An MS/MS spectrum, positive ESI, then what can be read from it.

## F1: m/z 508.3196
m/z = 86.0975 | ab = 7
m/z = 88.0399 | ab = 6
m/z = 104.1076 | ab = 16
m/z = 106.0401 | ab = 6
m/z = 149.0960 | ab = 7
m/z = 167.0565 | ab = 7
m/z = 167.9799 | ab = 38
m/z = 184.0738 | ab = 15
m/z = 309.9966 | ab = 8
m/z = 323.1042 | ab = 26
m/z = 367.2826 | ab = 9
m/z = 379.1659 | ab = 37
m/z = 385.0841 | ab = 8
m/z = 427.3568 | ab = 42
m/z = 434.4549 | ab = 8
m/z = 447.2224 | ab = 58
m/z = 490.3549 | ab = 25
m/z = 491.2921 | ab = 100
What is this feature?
Ion formula probably C28H47NO5P+. This ion alone may not settle the call. RT = 12.3 min

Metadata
Sample origin: Mus musculus
MS platform: Q Exactive
Extract: chloroform lipid extract, 3x diluted
Material: whole brain
Genotype: wild type
Method: reverse phase LC, Q Exactive, positive mode
Study: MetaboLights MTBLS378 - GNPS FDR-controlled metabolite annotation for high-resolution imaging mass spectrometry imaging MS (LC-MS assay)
